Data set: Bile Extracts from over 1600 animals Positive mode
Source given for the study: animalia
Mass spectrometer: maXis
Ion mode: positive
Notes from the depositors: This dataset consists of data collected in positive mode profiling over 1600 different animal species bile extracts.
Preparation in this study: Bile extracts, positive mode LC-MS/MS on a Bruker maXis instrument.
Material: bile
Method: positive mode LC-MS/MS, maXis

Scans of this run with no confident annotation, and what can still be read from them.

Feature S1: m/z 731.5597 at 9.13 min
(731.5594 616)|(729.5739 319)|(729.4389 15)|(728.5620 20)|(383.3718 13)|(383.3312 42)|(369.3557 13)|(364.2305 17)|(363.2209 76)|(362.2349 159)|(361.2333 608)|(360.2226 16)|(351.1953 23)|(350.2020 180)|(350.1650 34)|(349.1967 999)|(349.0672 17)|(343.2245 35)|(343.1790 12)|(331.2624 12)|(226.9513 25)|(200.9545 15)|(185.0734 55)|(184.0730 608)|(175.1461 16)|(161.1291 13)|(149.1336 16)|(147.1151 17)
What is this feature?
Formula candidates: C41H80O8P+, score 0.22. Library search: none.

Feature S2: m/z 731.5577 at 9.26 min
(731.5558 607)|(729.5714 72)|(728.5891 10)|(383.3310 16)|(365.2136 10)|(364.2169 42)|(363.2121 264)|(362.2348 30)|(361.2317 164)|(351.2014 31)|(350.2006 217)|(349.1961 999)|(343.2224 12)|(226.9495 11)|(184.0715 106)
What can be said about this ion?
Formula candidates: C41H80O8P+, score 0.39. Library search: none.

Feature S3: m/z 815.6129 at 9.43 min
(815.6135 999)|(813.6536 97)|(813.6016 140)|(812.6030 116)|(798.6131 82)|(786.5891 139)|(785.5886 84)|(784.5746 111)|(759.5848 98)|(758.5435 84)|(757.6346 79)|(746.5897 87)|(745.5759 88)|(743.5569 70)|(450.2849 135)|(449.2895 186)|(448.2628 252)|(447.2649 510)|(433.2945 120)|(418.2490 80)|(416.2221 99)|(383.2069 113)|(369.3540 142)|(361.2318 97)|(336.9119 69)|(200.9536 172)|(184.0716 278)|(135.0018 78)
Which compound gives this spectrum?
Neutral losses: CH5N to 784.5746. No confident formula. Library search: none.

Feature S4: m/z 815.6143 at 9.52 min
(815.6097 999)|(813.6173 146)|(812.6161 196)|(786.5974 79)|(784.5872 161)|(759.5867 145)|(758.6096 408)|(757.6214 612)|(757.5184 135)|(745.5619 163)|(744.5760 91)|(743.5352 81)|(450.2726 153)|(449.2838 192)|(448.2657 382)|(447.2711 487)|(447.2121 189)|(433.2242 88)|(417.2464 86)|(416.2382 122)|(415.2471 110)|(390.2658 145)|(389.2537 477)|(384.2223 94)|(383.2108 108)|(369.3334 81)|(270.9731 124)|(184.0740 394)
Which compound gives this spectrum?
Best ion formula, uncertain: C48H84N2O6P+. This scan alone may not settle the call.
Peak assignments: 815.6097 precursor; 759.5867 C45H80N2O5P+ loss of C3H4O; 757.5184 C44H74N2O6P+ loss of C4H10; 745.5619 C44H78N2O5P+ loss of C4H6O; 743.5352 C45H76O6P+ loss of C3H8N2; 450.2726 C25H41NO4P+; 369.3334 C23H45O3+

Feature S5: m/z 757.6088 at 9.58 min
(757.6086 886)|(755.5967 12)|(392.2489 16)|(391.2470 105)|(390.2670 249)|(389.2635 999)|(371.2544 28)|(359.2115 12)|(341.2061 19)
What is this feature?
Formula candidates: C44H86O7P+, score 0.28. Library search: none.

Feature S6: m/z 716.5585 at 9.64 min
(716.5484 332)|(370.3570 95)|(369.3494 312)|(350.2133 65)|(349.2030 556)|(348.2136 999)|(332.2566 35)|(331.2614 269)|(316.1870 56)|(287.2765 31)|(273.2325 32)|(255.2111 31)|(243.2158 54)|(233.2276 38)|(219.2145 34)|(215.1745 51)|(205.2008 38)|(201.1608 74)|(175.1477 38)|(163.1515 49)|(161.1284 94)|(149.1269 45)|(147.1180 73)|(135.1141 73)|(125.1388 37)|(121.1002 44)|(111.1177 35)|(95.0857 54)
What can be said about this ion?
Formula candidates: C42H74N3O6+, score 0.08. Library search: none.

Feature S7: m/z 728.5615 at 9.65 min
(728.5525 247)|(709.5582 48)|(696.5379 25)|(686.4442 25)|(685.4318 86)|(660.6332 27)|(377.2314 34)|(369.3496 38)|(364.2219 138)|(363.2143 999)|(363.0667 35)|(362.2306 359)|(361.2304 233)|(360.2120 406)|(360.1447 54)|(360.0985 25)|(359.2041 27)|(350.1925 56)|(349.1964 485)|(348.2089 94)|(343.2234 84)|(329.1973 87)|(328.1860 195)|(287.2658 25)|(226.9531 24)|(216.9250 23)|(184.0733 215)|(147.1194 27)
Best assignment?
Formula candidates: C41H79NO7P+, score 0.38. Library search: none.

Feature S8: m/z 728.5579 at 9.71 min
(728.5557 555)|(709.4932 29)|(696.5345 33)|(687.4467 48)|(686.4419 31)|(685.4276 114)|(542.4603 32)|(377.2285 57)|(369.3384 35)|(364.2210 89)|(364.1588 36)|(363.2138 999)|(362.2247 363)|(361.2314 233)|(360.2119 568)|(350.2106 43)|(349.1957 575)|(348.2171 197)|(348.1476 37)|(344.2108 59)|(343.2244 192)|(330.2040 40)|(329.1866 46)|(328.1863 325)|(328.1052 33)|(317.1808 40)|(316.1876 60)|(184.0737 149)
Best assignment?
Best ion formula, uncertain: C41H79NO7P+. This ion alone may not settle the call.
Peak assignments: 728.5557 precursor; 348.2171 C20H30NO4+

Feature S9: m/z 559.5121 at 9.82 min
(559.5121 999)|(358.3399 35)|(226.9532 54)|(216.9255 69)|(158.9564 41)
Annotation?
Reads as inorganic or metal-containing ion. This scan alone may not settle the call.

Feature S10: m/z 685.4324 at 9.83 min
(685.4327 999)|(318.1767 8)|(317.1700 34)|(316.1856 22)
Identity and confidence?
Ion formula C42H63NaO4P+; adduct and structure open. This ion alone may not settle the call.

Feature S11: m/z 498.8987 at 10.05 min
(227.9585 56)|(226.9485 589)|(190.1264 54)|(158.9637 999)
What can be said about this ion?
Reads as inorganic or metal-containing ion.

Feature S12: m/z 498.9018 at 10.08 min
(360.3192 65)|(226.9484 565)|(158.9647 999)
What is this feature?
Reads as inorganic or metal-containing ion. This scan alone may not settle the call.

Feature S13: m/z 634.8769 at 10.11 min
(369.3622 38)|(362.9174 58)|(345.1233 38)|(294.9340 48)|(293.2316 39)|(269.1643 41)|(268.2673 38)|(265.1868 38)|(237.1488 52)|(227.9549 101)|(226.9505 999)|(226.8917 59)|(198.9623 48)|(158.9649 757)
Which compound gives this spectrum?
Reads as inorganic or metal-containing ion.

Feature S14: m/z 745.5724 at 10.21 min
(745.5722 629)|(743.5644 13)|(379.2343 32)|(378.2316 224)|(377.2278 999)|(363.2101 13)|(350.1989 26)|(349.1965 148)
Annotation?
Formula candidates: C42H82O8P+, score 0.32. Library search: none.

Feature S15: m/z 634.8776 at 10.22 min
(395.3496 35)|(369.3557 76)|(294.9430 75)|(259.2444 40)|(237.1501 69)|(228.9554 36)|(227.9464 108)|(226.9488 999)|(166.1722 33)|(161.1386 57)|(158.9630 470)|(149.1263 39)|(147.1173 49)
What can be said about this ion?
Reads as inorganic or metal-containing ion.

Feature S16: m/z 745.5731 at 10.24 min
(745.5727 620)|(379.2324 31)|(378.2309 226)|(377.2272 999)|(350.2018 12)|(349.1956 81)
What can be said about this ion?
Formula candidates: C42H82O8P+, score 0.18. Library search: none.

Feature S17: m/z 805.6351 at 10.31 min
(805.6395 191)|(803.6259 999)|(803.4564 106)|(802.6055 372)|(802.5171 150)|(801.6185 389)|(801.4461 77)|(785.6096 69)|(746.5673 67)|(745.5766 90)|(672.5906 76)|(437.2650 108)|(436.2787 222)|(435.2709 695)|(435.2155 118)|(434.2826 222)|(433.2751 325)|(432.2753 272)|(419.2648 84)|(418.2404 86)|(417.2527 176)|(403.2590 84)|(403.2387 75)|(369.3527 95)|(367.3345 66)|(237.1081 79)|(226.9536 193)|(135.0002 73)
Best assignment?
Best ion formula, uncertain: C44H90N2O8P+. This ion alone may not settle the call.

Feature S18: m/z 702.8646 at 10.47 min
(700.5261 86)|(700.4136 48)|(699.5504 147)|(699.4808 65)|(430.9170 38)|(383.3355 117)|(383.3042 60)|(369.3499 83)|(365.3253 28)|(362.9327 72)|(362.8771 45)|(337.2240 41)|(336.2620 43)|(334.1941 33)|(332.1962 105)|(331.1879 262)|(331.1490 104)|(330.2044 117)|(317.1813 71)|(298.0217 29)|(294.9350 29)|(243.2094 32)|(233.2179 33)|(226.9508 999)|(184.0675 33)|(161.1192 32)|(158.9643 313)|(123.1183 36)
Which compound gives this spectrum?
Reads as salt cluster ion (C7H14O21P2Na9+). This scan alone may not settle the call.

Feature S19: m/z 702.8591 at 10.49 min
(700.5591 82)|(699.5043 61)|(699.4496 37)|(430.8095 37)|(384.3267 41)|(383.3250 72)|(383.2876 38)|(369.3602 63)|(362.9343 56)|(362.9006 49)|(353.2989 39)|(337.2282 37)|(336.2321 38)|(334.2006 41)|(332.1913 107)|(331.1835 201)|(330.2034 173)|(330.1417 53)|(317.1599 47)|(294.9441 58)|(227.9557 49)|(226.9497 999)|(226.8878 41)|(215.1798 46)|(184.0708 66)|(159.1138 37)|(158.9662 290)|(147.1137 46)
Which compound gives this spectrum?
Reads as salt cluster ion (C7H14O21P2Na9+). This scan alone may not settle the call.
